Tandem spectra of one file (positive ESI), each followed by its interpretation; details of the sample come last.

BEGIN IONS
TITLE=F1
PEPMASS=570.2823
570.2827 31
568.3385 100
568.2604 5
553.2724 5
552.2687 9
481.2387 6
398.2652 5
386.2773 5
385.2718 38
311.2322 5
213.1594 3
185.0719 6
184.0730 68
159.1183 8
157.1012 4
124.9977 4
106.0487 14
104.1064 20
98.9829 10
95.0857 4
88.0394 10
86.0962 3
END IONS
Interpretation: Ion formula C28H45NO9P+; adduct and structure open. Likely class: Glycerophospholipids. RT = 247 s.
Peaks:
- m/z 570.2827 C28H45NO9P+ precursor
- m/z 552.2687 C28H43NO8P+ (H2O lost)
- m/z 311.2322 C15H36O4P+
- m/z 184.0730 C5H15NO4P+
- m/z 157.1012 C12H13+
- m/z 106.0487 C3H8NO3+
- m/z 104.1064 C5H14NO+
- m/z 98.9829 H4O4P+
- m/z 88.0394 C3H6NO2+

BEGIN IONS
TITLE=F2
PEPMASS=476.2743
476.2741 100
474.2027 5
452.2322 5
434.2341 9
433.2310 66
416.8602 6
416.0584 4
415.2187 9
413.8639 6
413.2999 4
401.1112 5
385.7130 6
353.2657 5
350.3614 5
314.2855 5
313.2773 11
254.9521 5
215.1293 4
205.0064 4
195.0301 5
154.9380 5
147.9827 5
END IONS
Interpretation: Tentatively the lipid LPE 16:0 (C21H44NO7P, [M+Na]+). RT = 257 s.
Peaks:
- m/z 476.2741 C21H44NNaO7P+ precursor
- m/z 433.2310 C19H39NaO7P+ (C2H5N lost)
- m/z 415.2187 C19H37NaO6P+ (C2H7NO lost)
- m/z 353.2657 C19H38NaO4+

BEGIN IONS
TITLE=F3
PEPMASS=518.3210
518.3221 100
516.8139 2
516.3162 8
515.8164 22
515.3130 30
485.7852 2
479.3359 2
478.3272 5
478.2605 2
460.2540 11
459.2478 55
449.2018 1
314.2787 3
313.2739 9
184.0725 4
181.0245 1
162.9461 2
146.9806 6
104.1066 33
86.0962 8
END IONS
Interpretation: Likely the lipid LPC 16:0 (C24H50NO7P, [M+Na]+). RT = 261 s.
Peaks:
- m/z 459.2478 C21H41NaO7P+ (C3H9N lost)
- m/z 313.2739 C19H37O3+
- m/z 146.9806 C2H5NaO4P+
- m/z 104.1066 C5H14NO+
- m/z 86.0962 C5H12N+

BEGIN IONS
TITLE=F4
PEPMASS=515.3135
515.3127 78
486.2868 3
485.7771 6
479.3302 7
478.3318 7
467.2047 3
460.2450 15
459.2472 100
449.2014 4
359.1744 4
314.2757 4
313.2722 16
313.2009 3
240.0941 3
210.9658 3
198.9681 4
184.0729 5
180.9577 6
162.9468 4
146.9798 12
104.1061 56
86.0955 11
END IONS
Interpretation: Low-mass fragments fit 104.1061 C5H14NO+, 86.0955 C5H12N+. Possible markers: 104.1061 (choline). Formula candidates: C26H47N2O6S+ (score 0.21, explains 62%). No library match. RT = 261 s

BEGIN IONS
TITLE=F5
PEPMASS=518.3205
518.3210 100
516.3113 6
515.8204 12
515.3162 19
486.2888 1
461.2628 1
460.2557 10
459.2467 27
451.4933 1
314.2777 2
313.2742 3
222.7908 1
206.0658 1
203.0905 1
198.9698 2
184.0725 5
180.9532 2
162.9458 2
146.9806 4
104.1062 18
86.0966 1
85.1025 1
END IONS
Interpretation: Likely the lipid LPC 16:0 (C24H50NO7P, [M+Na]+). RT = 263 s.
Peaks:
- m/z 518.3210 C24H50NNaO7P+ precursor
- m/z 461.2628 C21H43NaO7P+ (C3H7N lost)
- m/z 459.2467 C21H41NaO7P+ (C3H9N lost)
- m/z 146.9806 C2H5NaO4P+
- m/z 104.1062 C5H14NO+

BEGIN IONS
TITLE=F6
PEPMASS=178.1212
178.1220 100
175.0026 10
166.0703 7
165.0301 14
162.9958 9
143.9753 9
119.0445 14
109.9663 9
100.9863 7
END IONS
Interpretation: Ion formula C11H16NO+; adduct and structure open. This scan alone may not settle the call. RT = 255 s

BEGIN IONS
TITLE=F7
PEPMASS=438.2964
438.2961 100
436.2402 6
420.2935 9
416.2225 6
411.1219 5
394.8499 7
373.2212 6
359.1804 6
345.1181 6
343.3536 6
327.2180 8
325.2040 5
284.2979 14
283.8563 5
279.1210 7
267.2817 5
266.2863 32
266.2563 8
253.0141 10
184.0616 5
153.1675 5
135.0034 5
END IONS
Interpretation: Tentative composition C21H45NO6P+. RT = 275 s

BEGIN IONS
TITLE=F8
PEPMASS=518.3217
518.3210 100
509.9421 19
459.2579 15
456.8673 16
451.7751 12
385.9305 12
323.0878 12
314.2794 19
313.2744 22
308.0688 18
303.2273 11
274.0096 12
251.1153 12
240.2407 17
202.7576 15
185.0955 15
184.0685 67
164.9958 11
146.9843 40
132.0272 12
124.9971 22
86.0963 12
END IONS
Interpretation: Ion formula C24H50NNaO7P+; adduct and structure open. This scan alone may not settle the call. RT = 254 s

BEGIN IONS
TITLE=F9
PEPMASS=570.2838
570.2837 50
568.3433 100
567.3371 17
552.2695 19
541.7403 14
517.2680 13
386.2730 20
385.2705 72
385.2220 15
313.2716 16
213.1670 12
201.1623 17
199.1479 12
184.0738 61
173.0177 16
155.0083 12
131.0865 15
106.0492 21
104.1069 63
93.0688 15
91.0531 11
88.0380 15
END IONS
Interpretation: Tentative composition C28H45NO9P+. RT = 248 s

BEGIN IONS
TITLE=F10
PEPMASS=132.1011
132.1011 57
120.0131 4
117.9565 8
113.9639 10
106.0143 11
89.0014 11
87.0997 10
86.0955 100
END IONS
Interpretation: Likely formula C6H13NO2 ([M+H]+, ion C6H14NO2+). Likely class: Carboxylic acids and derivatives. This scan alone may not settle the call. RT = 301 s.
Peaks:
- m/z 132.1011 C6H14NO2+ precursor
- m/z 86.0955 C5H12N+ (CH2O2 lost)
Possible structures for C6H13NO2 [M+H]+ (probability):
- 0.39 Leucine, CC(C)CC(N)C(=O)O
- 0.11 Isoleucine, CCC(C)C(N)C(=O)O
- 0.50 something else

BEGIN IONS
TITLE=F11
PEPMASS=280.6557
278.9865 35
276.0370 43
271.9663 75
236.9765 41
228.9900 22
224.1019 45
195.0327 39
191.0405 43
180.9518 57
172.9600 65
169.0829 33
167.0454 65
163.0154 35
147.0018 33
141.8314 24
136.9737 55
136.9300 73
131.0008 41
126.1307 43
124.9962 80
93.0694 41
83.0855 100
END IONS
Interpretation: No confident formula. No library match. RT = 277 s

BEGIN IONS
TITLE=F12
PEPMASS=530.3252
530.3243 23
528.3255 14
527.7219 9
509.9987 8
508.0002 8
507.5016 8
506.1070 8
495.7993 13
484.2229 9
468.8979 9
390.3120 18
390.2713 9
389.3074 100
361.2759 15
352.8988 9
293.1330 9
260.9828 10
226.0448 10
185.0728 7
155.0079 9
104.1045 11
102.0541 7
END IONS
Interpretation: Ion formula C27H49NO7P+; adduct and structure open. This scan alone may not settle the call. RT = 275 s

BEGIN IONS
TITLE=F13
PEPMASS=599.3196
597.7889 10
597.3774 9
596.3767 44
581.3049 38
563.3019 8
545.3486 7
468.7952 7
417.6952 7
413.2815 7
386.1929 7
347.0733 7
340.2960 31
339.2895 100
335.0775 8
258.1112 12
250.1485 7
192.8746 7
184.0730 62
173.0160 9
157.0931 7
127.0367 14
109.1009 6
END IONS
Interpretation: Neutral losses: H2O to 581.3049. Low-mass fragments fit 109.1009 C8H13+. No confident formula. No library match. RT = 279 s

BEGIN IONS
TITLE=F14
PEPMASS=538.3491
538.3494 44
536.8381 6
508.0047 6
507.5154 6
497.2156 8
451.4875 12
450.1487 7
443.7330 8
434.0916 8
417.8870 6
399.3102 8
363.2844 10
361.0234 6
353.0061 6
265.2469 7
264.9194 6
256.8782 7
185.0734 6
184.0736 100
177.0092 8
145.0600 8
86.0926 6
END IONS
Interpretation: Likely formula C26H52NO8P ([M+H]+, ion C26H53NO8P+). RT = 298 s.
Peaks:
- m/z 538.3494 C26H53NO8P+ precursor
- m/z 399.3102 C23H43O5+

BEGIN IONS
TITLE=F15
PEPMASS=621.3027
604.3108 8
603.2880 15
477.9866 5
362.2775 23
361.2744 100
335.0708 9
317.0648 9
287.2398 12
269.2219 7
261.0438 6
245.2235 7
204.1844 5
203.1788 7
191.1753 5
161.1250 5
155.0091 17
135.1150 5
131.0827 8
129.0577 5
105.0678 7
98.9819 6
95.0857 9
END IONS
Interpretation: Tentative composition C29H50O12P+. This scan alone may not settle the call. RT = 247 s

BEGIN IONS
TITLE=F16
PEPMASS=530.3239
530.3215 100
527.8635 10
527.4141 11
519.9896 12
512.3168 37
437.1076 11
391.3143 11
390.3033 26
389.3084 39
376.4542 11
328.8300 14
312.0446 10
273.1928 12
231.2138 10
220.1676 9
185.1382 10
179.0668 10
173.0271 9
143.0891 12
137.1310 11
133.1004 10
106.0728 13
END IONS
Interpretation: Ion formula C27H49NO7P+; adduct and structure open. This scan alone may not settle the call. RT = 285 s

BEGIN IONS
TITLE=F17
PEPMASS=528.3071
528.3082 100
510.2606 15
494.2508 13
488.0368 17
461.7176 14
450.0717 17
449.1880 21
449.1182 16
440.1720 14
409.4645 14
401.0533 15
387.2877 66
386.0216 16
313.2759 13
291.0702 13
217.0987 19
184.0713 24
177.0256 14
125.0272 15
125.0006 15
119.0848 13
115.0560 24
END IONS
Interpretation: Tentative composition C27H47NO7P+. RT = 257 s

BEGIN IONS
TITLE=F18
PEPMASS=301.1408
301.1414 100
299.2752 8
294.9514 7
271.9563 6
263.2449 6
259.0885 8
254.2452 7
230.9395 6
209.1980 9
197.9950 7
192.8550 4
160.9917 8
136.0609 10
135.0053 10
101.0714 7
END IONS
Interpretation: Ion formula C16H22NaO4+; adduct and structure open. Another ion of the same compound would help confirm this. RT = 301 s

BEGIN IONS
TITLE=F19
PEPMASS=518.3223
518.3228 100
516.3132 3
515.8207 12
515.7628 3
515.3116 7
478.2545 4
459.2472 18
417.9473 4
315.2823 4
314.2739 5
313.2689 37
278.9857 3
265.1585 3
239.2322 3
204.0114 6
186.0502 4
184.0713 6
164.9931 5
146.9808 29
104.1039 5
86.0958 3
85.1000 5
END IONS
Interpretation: Tentative composition C24H50NNaO7P+. RT = 251 s

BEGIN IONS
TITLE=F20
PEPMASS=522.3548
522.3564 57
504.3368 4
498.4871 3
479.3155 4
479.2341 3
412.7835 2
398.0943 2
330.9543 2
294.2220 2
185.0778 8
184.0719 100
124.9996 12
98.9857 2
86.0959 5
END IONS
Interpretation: Ion formula C26H53NO7P+; adduct and structure open. Likely class: Glycerophospholipids. This scan alone may not settle the call. RT = 268 s.
Peaks:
- m/z 522.3564 C26H53NO7P+ precursor
- m/z 184.0719 C5H15NO4P+
- m/z 124.9996 C2H6O4P+
- m/z 86.0959 C5H12N+

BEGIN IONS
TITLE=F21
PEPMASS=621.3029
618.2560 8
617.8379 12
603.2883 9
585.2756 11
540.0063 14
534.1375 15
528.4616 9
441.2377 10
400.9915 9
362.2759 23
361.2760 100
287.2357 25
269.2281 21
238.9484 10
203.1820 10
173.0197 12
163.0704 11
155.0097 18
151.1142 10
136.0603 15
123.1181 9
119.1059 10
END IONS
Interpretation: Ion formula C29H50O12P+; adduct and structure open. This scan alone may not settle the call. RT = 248 s

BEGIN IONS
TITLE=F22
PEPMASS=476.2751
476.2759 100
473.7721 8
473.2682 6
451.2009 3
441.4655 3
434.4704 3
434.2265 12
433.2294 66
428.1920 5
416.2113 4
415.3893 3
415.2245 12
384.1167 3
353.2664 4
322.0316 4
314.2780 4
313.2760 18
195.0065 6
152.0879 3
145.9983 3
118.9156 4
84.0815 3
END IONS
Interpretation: Tentatively the lipid LPE 16:0 (C21H44NO7P, [M+Na]+). RT = 257 s.
Peaks:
- m/z 476.2759 C21H44NNaO7P+ precursor
- m/z 434.2265 C18H38NNaO7P+ (C3H6 lost)
- m/z 433.2294 C19H39NaO7P+ (C2H5N lost)

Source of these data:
Organism or sample type: Mus musculus
MS platform: Bruker impact HD (Q-TOF)
Time: embryonic day 15.5
Data set: Maternal and fetal metabolites during MIA (mosue) E15.5
Accession: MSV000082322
